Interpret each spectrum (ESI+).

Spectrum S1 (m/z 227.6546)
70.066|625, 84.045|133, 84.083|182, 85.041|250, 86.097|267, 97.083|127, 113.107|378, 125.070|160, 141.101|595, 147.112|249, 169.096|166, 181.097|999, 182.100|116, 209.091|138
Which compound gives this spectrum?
Unknown. RT 56 s.

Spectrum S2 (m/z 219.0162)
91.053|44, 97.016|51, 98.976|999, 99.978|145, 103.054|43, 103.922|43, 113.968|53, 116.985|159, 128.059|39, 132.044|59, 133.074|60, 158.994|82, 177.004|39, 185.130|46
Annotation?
Reads as inorganic or metal-containing ion. Confidence 0.80. RT 86 s.

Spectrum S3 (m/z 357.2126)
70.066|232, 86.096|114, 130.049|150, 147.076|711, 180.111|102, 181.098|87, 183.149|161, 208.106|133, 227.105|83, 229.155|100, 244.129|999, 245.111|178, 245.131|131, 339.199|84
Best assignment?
[M+H]+ of C16H28N4O5; a weak lead is Ile-Pro-Gln, CCC(C)C(N)C(=O)N1CCCC1C(=O)NC(CCC(N)=O)C(=O)O or something close to it. Confidence 0.52. RT 91 s.
Chance of each structure for C16H28N4O5 [M+H]+: Ile-Pro-Gln, CCC(C)C(N)C(=O)N1CCCC1C(=O)NC(CCC(N)=O)C(=O)O 0.38; Leu-Pro-Gln, CC(C)CC(N)C(=O)N1CCCC1C(=O)NC(CCC(N)=O)C(=O)O 0.20; not listed 0.42
Fragment ions: 86.096 = C5H12N+; 130.049 = C5H8NO3+; 147.076 = C5H11N2O3+; 183.149 = C10H19N2O+ (C6H10N2O4 lost); 229.155 = C11H21N2O3+ (C5H8N2O2 lost); 244.129 = C10H18N3O4+ (C6H11NO lost)

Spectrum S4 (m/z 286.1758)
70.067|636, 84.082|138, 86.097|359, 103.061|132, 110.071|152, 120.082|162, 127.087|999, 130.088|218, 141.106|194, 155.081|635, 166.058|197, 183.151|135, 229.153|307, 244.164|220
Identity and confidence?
Ion C13H24N3O4+, likely [M+H]+ of C13H23N3O4; structure open. A better scan would help confirm this. Confidence 0.79. RT 107 s.
Fragment ions: 110.071 = C5H8N3+ (C8H16O4 lost); 127.087 = C6H11N2O+ (C7H13NO3 lost); 155.081 = C7H11N2O2+ (C6H13NO2 lost); 229.153 = C11H21N2O3+ (C2H3NO lost); 244.164 = C11H22N3O3+ (C2H2O lost)

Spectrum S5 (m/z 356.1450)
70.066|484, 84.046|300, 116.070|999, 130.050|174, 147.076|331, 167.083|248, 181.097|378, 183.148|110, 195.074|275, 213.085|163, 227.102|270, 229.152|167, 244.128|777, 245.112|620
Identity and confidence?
Ion C15H22N3O7+, likely [M+H]+ of C15H21N3O7; structure open. Confidence 0.78. RT 109 s.
Chance of each structure: Glu-Glu-Pro, NC(CCC(=O)O)C(=O)NC(CCC(=O)O)C(=O)N1CCCC1C(=O)O as [M+H-H2O]+ 0.13; O=C(O)CCC(NC(=O)C1CCC(=O)N1)C(=O)N1CCCC1C(=O)O as [M+H]+ (in silico) 0.07; not listed 0.80
Fragment ions: 116.070 = C5H10NO2+; 130.050 = C5H8NO3+; 147.076 = C5H11N2O3+; 181.097 = C9H13N2O2+ (C6H9NO5 lost); 183.148 = C10H19N2O+ (C5H3NO6 lost); 227.102 = C10H15N2O4+ (C5H7NO3 lost); 244.128 = C10H18N3O4+ (C5H4O3 lost); 245.112 = C10H17N2O5+ (C5H5NO2 lost)

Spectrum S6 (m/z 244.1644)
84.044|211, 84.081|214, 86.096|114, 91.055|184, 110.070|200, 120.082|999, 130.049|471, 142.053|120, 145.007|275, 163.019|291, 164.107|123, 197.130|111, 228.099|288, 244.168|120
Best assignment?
Small ions: 130.049 C5H8NO3+, 110.070 C5H8N3+, 86.096 C5H12N+, 84.081 C5H10N+, 84.044 C4H6NO+. Often a marker: 110.070 (histidine immonium), 84.081 (lysine or pipecolate immonium), 84.044 (glutamate or glutamine fragment); isomers are possible. RT 119 s.

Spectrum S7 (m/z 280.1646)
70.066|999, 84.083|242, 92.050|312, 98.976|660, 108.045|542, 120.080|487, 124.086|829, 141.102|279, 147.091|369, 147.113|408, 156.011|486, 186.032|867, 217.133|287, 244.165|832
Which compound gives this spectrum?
Ion formula probably C14H22N3O3+. Confidence 0.59. RT 141 s.
Chance of each structure for C14H18N2O3 [M+NH4]+: Prolylyphenylalanine, O=C(O)C(Cc1ccccc1)NC(=O)C1CCCN1 0.10; not listed 0.90
Fragment ions: 70.066 = C4H8N+; 92.050 = C6H6N+ (C8H16N2O3 lost); 108.045 = C6H6NO+ (C8H16N2O2 lost); 120.080 = C8H10N+ (C6H12N2O3 lost); 124.086 = C6H10N3+ (C8H12O3 lost); 141.102 = C7H13N2O+ (C7H9NO2 lost); 147.091 = C9H11N2+ (C5H11NO3 lost); 147.113 = C6H15N2O2+ (C8H7NO lost); 217.133 = C13H17N2O+ (CH5NO2 lost)

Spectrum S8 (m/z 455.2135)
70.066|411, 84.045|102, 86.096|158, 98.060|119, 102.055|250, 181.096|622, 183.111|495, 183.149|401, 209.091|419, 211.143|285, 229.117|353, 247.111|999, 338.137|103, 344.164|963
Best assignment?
Ion formula probably C20H31N4O8+. Confidence 0.68. RT 156 s.
Chance of each structure for C20H30N4O8 [M+H]+: CC(C)C(NC(=O)C(CCC(=O)O)NC(=O)C1CCCN1C(=O)C1CCC(=O)N1)C(=O)O (in silico) 0.12; not listed 0.88
Fragment ions: 84.045 = C4H6NO+; 86.096 = C5H12N+; 98.060 = C5H8NO+; 102.055 = C4H8NO2+; 181.096 = C9H13N2O2+; 183.111 = C9H15N2O2+; 183.149 = C10H19N2O+; 209.091 = C10H13N2O3+; 211.143 = C11H19N2O2+; 229.117 = C10H17N2O4+; 247.111 = C18H15O+; 338.137 = C18H18N4O3+•

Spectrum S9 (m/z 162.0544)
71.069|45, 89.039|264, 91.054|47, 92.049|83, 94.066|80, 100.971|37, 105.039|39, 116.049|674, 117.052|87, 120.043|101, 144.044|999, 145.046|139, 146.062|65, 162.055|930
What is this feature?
Ion C9H8NO2+, likely [M+H]+ of C9H7NO2; structure open. A better scan would help confirm this. Confidence 0.93. RT 186 s.
Chance of each structure for C9H7NO2 [M+H]+: 2,4-Quinolinediol, Oc1cc(O)c2ccccc2n1 0.19; 2,8-Quinolinediol, O=c1ccc2cccc(O)c2[nH]1 0.05; quinoline-2,6-diol, Oc1ccc2nc(O)ccc2c1 0.04; 7-hydroxy-1H-quinolin-2-one, O=c1ccc2ccc(O)cc2[nH]1 0.03; not listed 0.69
Fragment ions: 89.039 = C7H5+ (C2H3NO2 lost); 91.054 = C7H7+ (C2HNO2 lost); 92.049 = C6H6N+ (C3H2O2 lost); 116.049 = C8H6N+ (CH2O2 lost); 144.044 = C9H6NO+ (H2O lost); 162.055 = precursor

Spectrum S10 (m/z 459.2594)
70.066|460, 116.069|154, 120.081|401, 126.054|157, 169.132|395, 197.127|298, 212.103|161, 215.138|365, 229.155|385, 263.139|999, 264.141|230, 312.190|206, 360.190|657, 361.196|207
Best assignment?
Ion C24H35N4O5+, likely [M+H]+ of C24H34N4O5; structure open. A better scan would help confirm this. Confidence 0.73. RT 189 s.
Chance of each structure for C24H34N4O5 [M+H]+: CC(C)C(N)C(=O)N1CCCC1C(=O)N1CCCC1C(=O)NC(Cc1ccccc1)C(=O)O (in silico) 0.09; CC(C)C(N)C(=O)N1CCCC1C(=O)NC(Cc1ccccc1)C(=O)N1CCCC1C(=O)O (in silico) 0.04; not listed 0.87
Fragment ions: 116.069 = C5H10NO2+; 120.081 = C8H10N+; 126.054 = C6H8NO2+; 212.103 = C9H14N3O3+; 215.138 = C10H19N2O3+; 229.155 = C11H21N2O3+; 263.139 = C14H19N2O3+ (C10H16N2O2 lost); 312.190 = C15H26N3O4+ (C9H9NO lost); 360.190 = C19H26N3O4+ (C5H9NO lost)

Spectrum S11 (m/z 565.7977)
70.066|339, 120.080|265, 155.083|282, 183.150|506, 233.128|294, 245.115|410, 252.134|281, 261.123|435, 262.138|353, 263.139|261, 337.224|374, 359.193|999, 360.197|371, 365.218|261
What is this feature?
Small ions: 120.080 C8H10N+, 70.066 C4H8N+. Often a marker: 120.080 (phenylalanine immonium), 70.066 (proline immonium); isomers are possible. RT 198 s.

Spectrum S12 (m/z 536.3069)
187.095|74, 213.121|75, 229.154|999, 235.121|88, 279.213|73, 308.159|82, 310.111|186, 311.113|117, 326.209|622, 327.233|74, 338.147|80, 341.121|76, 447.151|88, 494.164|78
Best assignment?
Ion C26H42N5O7+, likely [M+H]+ of C26H41N5O7; structure open. Class: Polypeptides. A better scan would help confirm this. Confidence 0.87. RT 230 s.
Chance of each structure for C26H41N5O7 [M+H]+: CCC(C)C(NC(=O)C1CCCN1C(=O)C1CCCN1C(=O)C(NC(=O)C1CCC(=O)N1)C(C)C)C(=O)O (in silico) 0.08; CC(C)CC(NC(=O)C1CCCN1C(=O)C1CCCN1C(=O)C(NC(=O)C1CCC(=O)N1)C(C)C)C(=O)O (in silico) 0.05; not listed 0.87
Fragment ions: 229.154 = C11H21N2O3+; 235.121 = C16H15N2+; 308.159 = C15H22N3O4+; 311.113 = C15H19O7+

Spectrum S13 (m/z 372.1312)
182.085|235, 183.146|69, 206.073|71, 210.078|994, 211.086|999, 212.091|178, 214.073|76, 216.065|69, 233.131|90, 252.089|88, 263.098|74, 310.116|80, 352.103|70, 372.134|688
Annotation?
Precursor loses C6H10O5 to 210.078. RT 231 s.

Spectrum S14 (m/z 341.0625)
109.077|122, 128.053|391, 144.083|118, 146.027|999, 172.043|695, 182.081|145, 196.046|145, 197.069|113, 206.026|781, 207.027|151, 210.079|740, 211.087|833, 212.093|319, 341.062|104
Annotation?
Ion formula probably C14H17N2O4S2+. The call may need more than this one scan. Confidence 0.54. RT 250 s.
Fragment ions: 128.053 = C6H10NS+; 146.027 = C5H8NO2S+ (C9H9NO2S lost); 172.043 = C7H10NO2S+ (C7H7NO2S lost); 182.081 = C9H12NO3+ (C5H5NOS2 lost); 206.026 = C10H8NO2S+ (C4H9NO2S lost); 210.079 = C13H10N2O+•; 211.087 = C13H11N2O+ (CH6O3S2 lost); 341.062 = precursor

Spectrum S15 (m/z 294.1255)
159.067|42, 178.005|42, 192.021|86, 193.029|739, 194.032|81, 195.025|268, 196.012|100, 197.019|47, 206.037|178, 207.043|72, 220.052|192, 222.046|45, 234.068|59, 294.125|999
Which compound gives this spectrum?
Probably not a sample metabolite as such: calcium adduct ion, CaC12H27O3Cl+. Confidence 0.72. RT 362 s.

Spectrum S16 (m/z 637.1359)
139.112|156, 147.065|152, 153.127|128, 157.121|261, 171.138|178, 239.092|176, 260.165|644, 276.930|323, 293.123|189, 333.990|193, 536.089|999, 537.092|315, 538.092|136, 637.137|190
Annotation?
Small ions: 171.138 C10H19O2+, 153.127 C10H17O+, 139.112 C9H15O+. RT 383 s.

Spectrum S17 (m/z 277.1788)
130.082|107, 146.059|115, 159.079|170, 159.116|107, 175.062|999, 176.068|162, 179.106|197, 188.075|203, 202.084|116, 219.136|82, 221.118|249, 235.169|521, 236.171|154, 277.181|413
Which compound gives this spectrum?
Ion formula probably C17H25O3+. A better scan would help confirm this. RT 418 s.

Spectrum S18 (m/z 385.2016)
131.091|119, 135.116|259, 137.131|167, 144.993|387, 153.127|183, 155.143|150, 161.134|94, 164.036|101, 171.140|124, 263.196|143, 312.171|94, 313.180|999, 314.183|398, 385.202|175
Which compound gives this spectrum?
Ion formula probably C18H34NaO5S+. A better scan would help confirm this. Confidence 0.65. RT 421 s.
Fragment ions: 135.116 = C10H15+; 144.993 = C3H6NaO3S+; 153.127 = C10H17O+; 155.143 = C10H19O+; 263.196 = C15H28NaO2+ (C3H6O3S lost); 313.180 = C15H30NaO3S+ (C3H4O2 lost); 385.202 = precursor

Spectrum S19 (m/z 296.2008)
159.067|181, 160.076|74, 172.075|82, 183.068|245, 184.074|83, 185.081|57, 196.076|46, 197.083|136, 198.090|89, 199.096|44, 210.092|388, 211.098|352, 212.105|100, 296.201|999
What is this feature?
Ion formula probably C20H26NO+. Confidence 0.66. RT 422 s.
Fragment ions: 159.067 = C10H9NO+•; 160.076 = C10H10NO+ (C10H16 lost); 172.075 = C11H10NO+ (C9H16 lost); 183.068 = C12H9NO+•; 184.074 = C12H10NO+ (C8H16 lost); 196.076 = C13H10NO+ (C7H16 lost); 197.083 = C13H11NO+•; 198.090 = C13H12NO+ (C7H14 lost); 210.092 = C14H12NO+ (C6H14 lost); 211.098 = C14H13NO+•; 212.105 = C14H14NO+ (C6H12 lost); 296.201 = precursor

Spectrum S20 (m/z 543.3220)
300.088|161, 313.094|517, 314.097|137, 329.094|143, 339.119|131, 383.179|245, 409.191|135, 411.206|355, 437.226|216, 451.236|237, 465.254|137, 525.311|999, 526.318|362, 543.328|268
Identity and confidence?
Precursor loses H2O to 525.311. RT 471 s.

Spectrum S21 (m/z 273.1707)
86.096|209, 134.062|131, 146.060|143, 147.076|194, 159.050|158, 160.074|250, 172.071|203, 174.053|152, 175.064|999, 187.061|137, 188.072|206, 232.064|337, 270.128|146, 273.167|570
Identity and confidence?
Small ions: 86.096 C5H12N+. Often a marker: 86.096 (leucine or isoleucine immonium); isomers are possible. RT 503 s.

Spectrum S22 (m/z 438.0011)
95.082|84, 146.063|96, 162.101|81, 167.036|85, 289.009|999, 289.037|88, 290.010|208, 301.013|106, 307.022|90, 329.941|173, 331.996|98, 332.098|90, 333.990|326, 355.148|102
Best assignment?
Unknown. RT 508 s.

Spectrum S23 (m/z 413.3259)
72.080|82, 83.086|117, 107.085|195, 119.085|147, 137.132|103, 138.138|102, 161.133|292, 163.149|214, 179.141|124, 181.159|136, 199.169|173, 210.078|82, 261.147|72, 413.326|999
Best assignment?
Small ions: 137.132 C10H17+, 119.085 C9H11+, 107.085 C8H11+, 83.086 C6H11+, 72.080 C4H10N+. RT 511 s.

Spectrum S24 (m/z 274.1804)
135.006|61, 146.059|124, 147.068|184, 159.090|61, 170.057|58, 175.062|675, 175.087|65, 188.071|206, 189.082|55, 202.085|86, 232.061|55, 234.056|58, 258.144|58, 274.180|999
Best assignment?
Ion C17H24NO2+, likely [M+H]+ of C17H23NO2; structure open. Class: Quinolines and derivatives. A better scan would help confirm this. Confidence 0.87. RT 520 s.
Chance of each structure for C17H23NO2 [M+H]+: 3-hydroxy-2-octyl-1H-quinolin-4-one, CCCCCCCCc1nc2ccccc2c(O)c1O (in silico) 0.09; 4-hydroxy-3-octyl-1H-quinolin-2-one, CCCCCCCCc1c(O)c2ccccc2[nH]c1=O 0.03; not listed 0.88
Fragment ions: 146.059 = C9H8NO+ (C8H16O lost); 147.068 = C9H9NO+•; 175.062 = C10H9NO2+•; 202.085 = C12H12NO2+ (C5H12 lost); 274.180 = precursor

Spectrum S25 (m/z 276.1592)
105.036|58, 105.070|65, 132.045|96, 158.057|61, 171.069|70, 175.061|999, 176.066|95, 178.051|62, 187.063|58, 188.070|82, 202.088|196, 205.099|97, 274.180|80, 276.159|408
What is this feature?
Ion C16H22NO3+, likely [M+H]+ of C16H21NO3; structure open. Class: Quinolines and derivatives. A better scan would help confirm this. Confidence 0.75. RT 536 s.
Chance of each structure for C16H21NO3 [M+H]+: 2-heptyl-1,3-dihydroxyquinolin-4-one, CCCCCCCc1c(O)c(=O)c2ccccc2n1O 0.07; 3-hydroxy-2-(7-hydroxyheptyl)-1H-quinolin-4-one, OCCCCCCCc1nc2ccccc2c(O)c1O (in silico) 0.04; not listed 0.89
Fragment ions: 105.070 = C8H9+ (C8H13NO3 lost); 132.045 = C8H6NO+ (C8H16O2 lost); 175.061 = C10H9NO2+•; 188.070 = C11H10NO2+ (C5H12O lost); 276.159 = precursor

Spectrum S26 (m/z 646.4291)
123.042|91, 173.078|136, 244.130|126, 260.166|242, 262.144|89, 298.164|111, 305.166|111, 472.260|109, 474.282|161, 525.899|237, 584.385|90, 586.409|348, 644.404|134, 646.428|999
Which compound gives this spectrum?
Ion formula probably C35H61NNaO8+. A better scan would help confirm this. RT 587 s.

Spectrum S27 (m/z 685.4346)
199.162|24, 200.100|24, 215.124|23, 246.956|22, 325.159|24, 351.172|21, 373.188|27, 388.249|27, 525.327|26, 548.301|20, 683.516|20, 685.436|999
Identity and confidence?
Likely Tris(2,4-di-tert-butylphenyl)phosphate, CC(C)(C)c1ccc(OP(=O)(Oc2ccc(C(C)(C)C)cc2C(C)(C)C)Oc2ccc(C(C)(C)C)cc2C(C)(C)C)c(C(C)(C)C)c1 (C42H63O4P, [M+Na]+). Class: Organic phosphoric acids and derivatives. This ion alone may not settle the call. Confidence 0.76. RT 719 s.
Fragment ions: 325.159 = C24H21O+; 373.188 = C20H31NaO3P+; 685.436 = precursor

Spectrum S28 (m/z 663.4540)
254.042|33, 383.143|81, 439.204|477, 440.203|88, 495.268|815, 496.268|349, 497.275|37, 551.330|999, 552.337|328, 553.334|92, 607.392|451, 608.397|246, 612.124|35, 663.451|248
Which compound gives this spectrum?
Likely Tris(2,4-di-tert-butylphenyl)phosphate, CC(C)(C)c1ccc(OP(=O)(Oc2ccc(C(C)(C)C)cc2C(C)(C)C)Oc2ccc(C(C)(C)C)cc2C(C)(C)C)c(C(C)(C)C)c1 (C42H63O4P, [M+H]+). RT 726 s.

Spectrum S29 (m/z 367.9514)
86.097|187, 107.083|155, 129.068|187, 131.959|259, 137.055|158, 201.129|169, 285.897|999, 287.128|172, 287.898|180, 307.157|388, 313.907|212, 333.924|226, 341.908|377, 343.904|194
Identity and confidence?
Reads as inorganic or metal-containing ion. A better scan would help confirm this. Confidence 0.70. RT 748 s.

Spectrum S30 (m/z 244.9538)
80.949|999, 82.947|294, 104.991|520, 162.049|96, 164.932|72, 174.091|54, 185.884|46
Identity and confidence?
Reads as inorganic or metal-containing ion. A better scan would help confirm this. Confidence 0.72. RT 760 s.

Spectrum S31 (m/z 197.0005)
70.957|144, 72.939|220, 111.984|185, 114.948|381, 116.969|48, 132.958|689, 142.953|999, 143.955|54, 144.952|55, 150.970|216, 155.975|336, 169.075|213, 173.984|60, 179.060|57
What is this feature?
Reads as inorganic or metal-containing ion. Confidence 0.80. RT 912 s.

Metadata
Species: Pseudomonas aeruginosa
Instrument: impact
Preparation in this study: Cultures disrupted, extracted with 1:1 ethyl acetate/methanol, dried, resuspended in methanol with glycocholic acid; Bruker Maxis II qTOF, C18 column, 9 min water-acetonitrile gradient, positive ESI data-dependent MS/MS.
Run details: medium: LB; setting: static 24-well plate, 37 C; time: 72 h; strain: PAO1
Dataset: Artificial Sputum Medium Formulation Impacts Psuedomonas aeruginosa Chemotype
